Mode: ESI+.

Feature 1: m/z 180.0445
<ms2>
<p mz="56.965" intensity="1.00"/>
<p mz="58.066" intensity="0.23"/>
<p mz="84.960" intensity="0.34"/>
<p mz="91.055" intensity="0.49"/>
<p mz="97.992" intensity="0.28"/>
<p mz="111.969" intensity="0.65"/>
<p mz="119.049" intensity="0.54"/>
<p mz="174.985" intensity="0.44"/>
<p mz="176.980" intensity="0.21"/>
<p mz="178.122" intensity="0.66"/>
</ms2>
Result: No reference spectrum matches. Formula: undetermined. Fragments with one fitting formula: 58.066 C3H8N+. RT 2.2 min.

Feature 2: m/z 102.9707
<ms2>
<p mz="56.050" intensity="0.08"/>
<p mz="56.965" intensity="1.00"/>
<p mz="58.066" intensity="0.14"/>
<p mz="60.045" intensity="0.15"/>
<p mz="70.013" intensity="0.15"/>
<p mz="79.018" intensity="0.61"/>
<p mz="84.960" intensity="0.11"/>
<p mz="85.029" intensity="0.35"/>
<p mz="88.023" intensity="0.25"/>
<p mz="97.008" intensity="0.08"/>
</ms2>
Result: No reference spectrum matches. Formula: undetermined. Precursor loses H2O to 84.960, CH2O2 to 56.965. RT 1.4 min.

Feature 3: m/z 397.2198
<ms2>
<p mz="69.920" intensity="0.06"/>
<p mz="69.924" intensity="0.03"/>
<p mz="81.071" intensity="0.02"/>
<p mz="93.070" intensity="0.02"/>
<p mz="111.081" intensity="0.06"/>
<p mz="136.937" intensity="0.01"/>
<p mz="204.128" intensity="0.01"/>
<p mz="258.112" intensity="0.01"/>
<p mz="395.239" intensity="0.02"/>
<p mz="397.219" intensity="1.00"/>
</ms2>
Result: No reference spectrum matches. Formula: undetermined. Fragments with one fitting formula: 111.081 C7H11O+, 93.070 C7H9+, 81.071 C6H9+. RT 2.5 min.

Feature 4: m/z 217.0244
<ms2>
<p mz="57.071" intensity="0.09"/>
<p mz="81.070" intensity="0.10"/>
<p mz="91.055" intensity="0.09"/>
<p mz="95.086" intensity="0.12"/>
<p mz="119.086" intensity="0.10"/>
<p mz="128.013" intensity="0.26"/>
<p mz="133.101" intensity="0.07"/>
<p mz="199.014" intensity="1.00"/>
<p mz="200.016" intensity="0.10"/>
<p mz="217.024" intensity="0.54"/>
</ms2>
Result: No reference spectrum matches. Formula: undetermined. Precursor loses H2O to 199.014. Fragments with one fitting formula: 91.055 C7H7+. RT 0.1 min.

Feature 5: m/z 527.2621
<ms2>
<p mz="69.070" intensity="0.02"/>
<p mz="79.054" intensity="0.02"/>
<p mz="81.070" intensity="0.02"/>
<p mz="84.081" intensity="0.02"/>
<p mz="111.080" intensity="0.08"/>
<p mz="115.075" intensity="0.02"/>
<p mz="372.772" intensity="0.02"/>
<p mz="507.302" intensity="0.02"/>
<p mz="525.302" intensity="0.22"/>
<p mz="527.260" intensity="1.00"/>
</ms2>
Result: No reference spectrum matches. Formula: undetermined. Fragments with one fitting formula: 115.075 C6H11O2+, 111.080 C7H11O+, 84.081 C5H10N+, 81.070 C6H9+, 79.054 C6H7+, 69.070 C5H9+. RT 2.5 min.

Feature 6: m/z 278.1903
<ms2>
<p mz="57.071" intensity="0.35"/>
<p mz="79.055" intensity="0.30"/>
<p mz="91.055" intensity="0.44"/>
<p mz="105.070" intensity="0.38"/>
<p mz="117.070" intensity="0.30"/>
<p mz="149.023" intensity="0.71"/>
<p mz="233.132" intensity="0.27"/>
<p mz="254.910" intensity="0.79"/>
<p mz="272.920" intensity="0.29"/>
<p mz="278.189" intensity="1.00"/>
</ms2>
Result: The ion is C20H24N+. Much of the strong signal is not assigned to this ion. RT 0.2 min.

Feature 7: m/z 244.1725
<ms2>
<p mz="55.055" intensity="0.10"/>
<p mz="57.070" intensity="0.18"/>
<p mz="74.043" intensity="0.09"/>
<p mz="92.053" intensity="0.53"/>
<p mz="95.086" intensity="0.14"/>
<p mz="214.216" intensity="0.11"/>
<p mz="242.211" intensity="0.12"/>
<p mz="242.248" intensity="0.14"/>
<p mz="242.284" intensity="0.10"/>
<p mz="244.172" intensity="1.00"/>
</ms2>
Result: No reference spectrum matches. Ranked ion formulas (unconfirmed): C13H26NOS+ (66% of fragment height). Fragments with one fitting formula: 95.086 C7H11+, 57.070 C4H9+, 55.055 C4H7+. RT 2.8 min.

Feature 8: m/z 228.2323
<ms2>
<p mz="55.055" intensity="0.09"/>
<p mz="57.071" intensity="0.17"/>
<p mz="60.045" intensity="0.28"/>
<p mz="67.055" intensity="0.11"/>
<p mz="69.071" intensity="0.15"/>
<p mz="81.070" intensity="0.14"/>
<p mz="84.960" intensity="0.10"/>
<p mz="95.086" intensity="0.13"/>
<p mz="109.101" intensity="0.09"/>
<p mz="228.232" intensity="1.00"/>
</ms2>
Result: Likely formula C14H29NO ([M+H]+, ion C14H30NO+). Confidence 0.79. RT 2.3 min.
Assigned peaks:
228.232 = C14H30NO+ precursor
109.101 = C8H13+ (loss of C6H17NO)
95.086 = C7H11+ (loss of C7H19NO)
81.070 = C6H9+ (loss of C8H21NO)
69.071 = C5H9+ (loss of C9H21NO)
67.055 = C5H7+ (loss of C9H23NO)
60.045 = C2H6NO+ (loss of C12H24)
57.071 = C4H9+ (loss of C10H21NO)
55.055 = C4H7+ (loss of C10H23NO)

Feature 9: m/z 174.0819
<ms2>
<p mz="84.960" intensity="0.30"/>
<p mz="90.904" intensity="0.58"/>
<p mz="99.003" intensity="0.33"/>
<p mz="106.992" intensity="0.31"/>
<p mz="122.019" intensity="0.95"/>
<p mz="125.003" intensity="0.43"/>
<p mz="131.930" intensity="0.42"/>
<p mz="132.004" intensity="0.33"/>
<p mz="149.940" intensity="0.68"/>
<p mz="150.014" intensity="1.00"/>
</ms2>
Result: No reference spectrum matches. Formula: undetermined. RT 2.0 min.

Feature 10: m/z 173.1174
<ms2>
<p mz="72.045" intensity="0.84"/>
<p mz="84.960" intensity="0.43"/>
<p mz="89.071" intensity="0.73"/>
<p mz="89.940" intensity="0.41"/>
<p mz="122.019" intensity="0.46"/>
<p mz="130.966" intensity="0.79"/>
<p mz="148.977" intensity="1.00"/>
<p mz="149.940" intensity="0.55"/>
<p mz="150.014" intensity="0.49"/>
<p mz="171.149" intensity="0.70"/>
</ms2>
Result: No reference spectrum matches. Formula: undetermined. RT 1.3 min.

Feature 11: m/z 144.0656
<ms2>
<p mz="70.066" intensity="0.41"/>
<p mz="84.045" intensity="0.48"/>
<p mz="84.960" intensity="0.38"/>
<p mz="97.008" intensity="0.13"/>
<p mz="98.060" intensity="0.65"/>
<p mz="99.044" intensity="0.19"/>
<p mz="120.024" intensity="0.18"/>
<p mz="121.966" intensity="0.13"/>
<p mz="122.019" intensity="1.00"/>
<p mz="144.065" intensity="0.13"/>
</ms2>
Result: The ion is C6H10NO3+. A better scan would help confirm this. RT 0.7 min.

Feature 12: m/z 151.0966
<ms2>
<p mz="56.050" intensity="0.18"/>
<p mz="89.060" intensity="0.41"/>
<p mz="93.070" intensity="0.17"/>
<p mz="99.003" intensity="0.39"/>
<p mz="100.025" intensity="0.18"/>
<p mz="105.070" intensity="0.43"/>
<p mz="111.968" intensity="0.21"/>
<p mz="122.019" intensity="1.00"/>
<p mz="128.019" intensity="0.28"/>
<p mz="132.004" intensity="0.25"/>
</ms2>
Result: Ion formula probably C6H15O4+. This spectrum alone may not be enough to confirm it. Much of the strong signal is not assigned to this ion. RT 0.7 min.

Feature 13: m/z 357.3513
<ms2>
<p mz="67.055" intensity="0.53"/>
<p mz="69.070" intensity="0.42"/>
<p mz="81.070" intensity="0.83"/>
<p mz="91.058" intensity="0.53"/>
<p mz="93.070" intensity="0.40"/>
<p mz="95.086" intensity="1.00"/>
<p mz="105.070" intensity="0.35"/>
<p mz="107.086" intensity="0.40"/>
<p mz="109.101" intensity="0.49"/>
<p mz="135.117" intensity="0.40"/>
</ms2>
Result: Ion formula probably C26H45+. Confidence 0.76. RT 0.1 min.
Assigned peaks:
135.117 = C10H15+
109.101 = C8H13+
107.086 = C8H11+
105.070 = C8H9+
95.086 = C7H11+
93.070 = C7H9+
81.070 = C6H9+
69.070 = C5H9+
67.055 = C5H7+

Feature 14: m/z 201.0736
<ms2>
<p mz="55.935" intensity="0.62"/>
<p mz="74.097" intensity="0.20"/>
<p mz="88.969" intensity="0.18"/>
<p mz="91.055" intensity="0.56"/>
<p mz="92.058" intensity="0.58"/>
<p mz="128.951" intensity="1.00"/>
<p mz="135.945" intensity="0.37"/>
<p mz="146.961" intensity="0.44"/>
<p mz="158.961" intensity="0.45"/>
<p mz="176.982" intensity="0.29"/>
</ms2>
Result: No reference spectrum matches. Formula: undetermined. Fragments with one fitting formula: 91.055 C7H7+. RT 2.4 min.

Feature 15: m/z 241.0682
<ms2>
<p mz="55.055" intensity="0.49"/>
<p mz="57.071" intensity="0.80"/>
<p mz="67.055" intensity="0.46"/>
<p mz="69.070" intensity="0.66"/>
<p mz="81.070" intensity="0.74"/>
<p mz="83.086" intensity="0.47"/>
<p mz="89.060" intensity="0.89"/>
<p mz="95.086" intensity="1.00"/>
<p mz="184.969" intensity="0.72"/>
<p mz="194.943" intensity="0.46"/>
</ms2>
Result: Ion formula probably C9H14NaO6+. Confidence 0.59. RT 1.5 min.
Assigned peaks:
95.086 = C7H11+ (loss of C2H3NaO6)
89.060 = C4H9O2+ (loss of C5H5NaO4)
83.086 = C6H11+ (loss of C3H3NaO6)
81.070 = C6H9+ (loss of C3H5NaO6)
69.070 = C5H9+ (loss of C4H5NaO6)
67.055 = C5H7+ (loss of C4H7NaO6)
57.071 = C4H9+ (loss of C5H5NaO6)
55.055 = C4H7+ (loss of C5H7NaO6)

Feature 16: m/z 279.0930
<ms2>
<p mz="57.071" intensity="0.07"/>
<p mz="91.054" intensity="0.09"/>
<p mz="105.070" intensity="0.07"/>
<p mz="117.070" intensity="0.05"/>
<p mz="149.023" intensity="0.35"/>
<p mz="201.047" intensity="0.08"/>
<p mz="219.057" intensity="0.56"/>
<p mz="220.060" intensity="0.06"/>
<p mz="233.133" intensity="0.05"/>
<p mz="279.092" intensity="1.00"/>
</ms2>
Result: The ion is C18H16OP+. A better scan would help confirm this. RT 2.7 min.

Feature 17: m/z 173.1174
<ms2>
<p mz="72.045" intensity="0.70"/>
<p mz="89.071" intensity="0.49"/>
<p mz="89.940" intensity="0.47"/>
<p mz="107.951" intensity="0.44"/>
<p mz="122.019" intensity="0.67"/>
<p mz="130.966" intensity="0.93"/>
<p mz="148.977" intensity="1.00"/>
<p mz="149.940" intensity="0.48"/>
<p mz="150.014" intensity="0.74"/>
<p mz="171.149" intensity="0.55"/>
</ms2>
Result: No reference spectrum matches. Formula: undetermined. RT 2.0 min.

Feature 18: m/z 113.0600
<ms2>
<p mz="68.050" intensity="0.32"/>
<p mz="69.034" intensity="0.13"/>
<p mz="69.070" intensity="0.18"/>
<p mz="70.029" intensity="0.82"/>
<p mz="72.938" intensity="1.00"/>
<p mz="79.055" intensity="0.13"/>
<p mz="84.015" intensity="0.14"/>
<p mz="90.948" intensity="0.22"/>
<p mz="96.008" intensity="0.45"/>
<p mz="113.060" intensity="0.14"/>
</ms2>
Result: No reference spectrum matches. Formula: undetermined. Precursor loses CO2 to 69.070. Fragments with one fitting formula: 79.055 C6H7+, 70.029 C3H4NO+, 69.070 C5H9+, 69.034 C4H5O+, 68.050 C4H6N+. RT 1.7 min.

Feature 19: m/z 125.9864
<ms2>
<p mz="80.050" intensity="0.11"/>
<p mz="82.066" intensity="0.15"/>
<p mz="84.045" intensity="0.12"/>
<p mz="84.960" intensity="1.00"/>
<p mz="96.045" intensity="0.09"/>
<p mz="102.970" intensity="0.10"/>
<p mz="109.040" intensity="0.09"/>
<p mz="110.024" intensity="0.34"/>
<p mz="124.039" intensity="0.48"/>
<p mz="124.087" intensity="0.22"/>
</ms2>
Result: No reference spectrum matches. Formula: undetermined. RT 2.3 min.

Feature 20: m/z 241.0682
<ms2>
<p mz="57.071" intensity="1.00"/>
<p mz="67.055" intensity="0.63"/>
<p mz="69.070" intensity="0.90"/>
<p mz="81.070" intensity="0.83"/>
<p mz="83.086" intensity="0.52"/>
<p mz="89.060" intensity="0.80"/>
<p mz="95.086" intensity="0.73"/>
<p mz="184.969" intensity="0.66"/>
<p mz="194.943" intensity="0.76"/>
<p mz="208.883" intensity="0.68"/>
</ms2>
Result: Ion formula probably C9H14NaO6+. Confidence 0.59. RT 0.3 min.
Assigned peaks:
95.086 = C7H11+ (loss of C2H3NaO6)
89.060 = C4H9O2+ (loss of C5H5NaO4)
83.086 = C6H11+ (loss of C3H3NaO6)
81.070 = C6H9+ (loss of C3H5NaO6)
69.070 = C5H9+ (loss of C4H5NaO6)
67.055 = C5H7+ (loss of C4H7NaO6)
57.071 = C4H9+ (loss of C5H5NaO6)

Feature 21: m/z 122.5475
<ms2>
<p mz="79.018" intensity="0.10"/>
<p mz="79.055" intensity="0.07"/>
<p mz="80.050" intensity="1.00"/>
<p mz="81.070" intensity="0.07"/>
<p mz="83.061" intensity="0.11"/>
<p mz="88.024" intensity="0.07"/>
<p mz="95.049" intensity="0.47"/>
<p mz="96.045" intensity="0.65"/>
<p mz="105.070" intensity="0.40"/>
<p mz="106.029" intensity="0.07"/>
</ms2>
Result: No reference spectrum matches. Formula: undetermined. RT 2.5 min.

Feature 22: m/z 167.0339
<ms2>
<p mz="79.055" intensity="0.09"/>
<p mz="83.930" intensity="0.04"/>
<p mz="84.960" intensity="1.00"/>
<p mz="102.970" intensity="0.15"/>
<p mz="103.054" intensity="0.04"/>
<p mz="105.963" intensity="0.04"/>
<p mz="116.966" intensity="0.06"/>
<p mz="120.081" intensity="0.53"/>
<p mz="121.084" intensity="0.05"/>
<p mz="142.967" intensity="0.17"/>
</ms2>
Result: Reads as inorganic or metal-containing ion. Confidence 0.80. RT 0.2 min.

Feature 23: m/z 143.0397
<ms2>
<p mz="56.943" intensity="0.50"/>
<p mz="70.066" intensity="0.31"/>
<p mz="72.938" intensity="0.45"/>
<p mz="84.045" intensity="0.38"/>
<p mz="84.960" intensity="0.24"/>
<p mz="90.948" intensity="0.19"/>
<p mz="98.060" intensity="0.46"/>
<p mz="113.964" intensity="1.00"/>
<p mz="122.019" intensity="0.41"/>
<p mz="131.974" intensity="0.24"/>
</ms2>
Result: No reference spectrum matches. Formula: undetermined. Fragments with one fitting formula: 98.060 C5H8NO+, 84.045 C4H6NO+, 70.066 C4H8N+. RT 0.6 min.

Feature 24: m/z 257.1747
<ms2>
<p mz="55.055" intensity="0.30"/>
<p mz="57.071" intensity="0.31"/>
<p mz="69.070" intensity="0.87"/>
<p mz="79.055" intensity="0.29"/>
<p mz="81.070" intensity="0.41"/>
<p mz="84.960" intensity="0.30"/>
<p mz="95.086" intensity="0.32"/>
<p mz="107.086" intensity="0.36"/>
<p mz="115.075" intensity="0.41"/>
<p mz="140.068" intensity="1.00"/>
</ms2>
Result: Likely formula C14H24O4 ([M+H]+, ion C14H25O4+). Confidence 0.77. RT 2.6 min.
Assigned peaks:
115.075 = C6H11O2+ (loss of C8H14O2)
107.086 = C8H11+ (loss of C6H14O4)
95.086 = C7H11+ (loss of C7H14O4)
81.070 = C6H9+ (loss of C8H16O4)
79.055 = C6H7+ (loss of C8H18O4)
69.070 = C5H9+ (loss of C9H16O4)
57.071 = C4H9+
55.055 = C4H7+

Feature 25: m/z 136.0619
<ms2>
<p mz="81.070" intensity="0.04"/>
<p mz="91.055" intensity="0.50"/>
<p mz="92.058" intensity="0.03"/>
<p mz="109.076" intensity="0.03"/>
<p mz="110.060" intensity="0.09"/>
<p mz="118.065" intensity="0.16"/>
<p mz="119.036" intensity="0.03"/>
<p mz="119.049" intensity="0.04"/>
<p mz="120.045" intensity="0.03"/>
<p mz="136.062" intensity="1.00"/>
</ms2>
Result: Ion formula probably C5H6N5+. RT 2.8 min.

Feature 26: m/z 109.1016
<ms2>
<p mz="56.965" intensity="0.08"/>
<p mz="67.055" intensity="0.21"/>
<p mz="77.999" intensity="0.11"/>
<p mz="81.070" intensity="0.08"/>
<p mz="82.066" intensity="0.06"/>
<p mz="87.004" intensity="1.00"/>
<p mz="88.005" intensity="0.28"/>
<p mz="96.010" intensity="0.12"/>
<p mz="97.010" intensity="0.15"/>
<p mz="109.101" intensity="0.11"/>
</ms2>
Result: Ion formula probably C8H13+. Possibly formed in the source. Much of the strong signal is not assigned to this ion. RT 0.8 min.

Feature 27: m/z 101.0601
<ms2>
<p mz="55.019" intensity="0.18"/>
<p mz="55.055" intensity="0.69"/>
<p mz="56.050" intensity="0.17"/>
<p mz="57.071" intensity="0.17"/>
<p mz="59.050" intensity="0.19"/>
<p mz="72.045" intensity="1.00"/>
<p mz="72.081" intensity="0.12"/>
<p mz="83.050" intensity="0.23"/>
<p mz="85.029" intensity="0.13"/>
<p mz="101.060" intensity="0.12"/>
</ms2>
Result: Likely formula C5H8O2 ([M+H]+, ion C5H9O2+). Confidence 0.91. RT 0.2 min.
Structure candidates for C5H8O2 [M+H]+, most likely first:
5-valerolactone, O=C1CCCCO1 0.13
2(3H)-Furanone, dihydro-3-methyl-, (R)-, CC1CCOC1=O 0.06
Gamma-Valerolactone, CC1CCC(=O)O1 0.04
none of these 0.77
Assigned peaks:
101.060 = C5H9O2+ precursor
85.029 = C4H5O2+ (loss of CH4)
83.050 = C5H7O+ (loss of H2O)
59.050 = C3H7O+ (loss of C2H2O)
57.071 = C4H9+ (loss of CO2)
55.055 = C4H7+ (loss of CH2O2)
55.019 = C3H3O+ (loss of C2H6O)

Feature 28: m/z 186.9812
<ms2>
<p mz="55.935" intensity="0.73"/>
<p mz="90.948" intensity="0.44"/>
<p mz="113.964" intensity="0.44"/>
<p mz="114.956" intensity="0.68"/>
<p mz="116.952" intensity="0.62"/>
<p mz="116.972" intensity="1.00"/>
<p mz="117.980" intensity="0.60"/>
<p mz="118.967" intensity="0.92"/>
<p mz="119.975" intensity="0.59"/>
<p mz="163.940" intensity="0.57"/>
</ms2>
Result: Reads as inorganic or metal-containing ion. Confidence 0.80. RT 0.2 min.

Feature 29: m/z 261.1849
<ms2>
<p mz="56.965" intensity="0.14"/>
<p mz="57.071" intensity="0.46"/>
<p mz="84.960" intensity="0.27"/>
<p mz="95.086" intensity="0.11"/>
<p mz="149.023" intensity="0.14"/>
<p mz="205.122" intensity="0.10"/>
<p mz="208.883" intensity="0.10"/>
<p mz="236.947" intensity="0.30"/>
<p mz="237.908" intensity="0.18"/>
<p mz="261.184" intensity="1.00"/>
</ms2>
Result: Ion formula probably C17H25O2+. RT 0.5 min.

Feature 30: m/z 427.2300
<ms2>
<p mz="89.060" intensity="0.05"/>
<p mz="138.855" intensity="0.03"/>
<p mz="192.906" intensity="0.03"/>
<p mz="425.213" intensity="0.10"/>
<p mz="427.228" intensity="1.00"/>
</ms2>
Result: Ion formula probably C20H36NaO8+. RT 2.4 min.

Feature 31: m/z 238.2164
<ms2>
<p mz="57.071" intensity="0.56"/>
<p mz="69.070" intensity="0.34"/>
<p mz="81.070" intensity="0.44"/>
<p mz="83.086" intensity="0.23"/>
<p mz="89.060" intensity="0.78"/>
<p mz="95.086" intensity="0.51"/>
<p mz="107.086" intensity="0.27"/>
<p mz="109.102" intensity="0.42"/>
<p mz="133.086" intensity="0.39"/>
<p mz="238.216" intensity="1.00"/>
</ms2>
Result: Ion formula probably C15H28NO+. This spectrum alone may not be enough to confirm it. Confidence 0.80. RT 2.9 min.
Assigned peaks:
238.216 = C15H28NO+ precursor
109.102 = C8H13+ (loss of C7H15NO)
107.086 = C8H11+ (loss of C7H17NO)
95.086 = C7H11+ (loss of C8H17NO)
83.086 = C6H11+ (loss of C9H17NO)
81.070 = C6H9+ (loss of C9H19NO)
69.070 = C5H9+ (loss of C10H19NO)
57.071 = C4H9+ (loss of C11H19NO)

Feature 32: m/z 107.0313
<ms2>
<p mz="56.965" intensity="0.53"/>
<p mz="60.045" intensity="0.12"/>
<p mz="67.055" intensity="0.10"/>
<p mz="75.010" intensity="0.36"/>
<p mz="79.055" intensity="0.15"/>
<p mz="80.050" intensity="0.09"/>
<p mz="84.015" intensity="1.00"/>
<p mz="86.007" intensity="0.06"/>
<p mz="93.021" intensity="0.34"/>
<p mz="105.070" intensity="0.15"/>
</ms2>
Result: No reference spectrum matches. Formula: undetermined. RT 0.8 min.

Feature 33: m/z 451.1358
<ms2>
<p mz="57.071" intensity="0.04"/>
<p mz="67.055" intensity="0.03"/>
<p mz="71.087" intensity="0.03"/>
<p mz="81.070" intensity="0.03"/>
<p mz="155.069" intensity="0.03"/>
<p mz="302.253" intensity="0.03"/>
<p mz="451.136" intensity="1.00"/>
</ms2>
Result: Ion formula probably C23H24NaO8+. Confidence 0.52. RT 2.9 min.
Assigned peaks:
451.136 = C23H24NaO8+ precursor
155.069 = C8H11O3+
81.070 = C6H9+
71.087 = C5H11+
67.055 = C5H7+
57.071 = C4H9+

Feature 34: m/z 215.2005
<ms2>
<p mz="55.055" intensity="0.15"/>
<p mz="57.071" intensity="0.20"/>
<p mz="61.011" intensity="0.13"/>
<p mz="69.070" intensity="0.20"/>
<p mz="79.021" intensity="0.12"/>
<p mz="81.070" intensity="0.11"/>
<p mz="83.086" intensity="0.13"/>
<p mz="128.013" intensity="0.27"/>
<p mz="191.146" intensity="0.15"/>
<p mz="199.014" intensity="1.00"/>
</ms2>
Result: Likely formula C13H26O2 ([M+H]+, ion C13H27O2+). Much of the strong signal is not assigned to this ion. RT 0.2 min.

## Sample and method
Instrument: Q Exactive Plus
Run type: pooled QC
Method: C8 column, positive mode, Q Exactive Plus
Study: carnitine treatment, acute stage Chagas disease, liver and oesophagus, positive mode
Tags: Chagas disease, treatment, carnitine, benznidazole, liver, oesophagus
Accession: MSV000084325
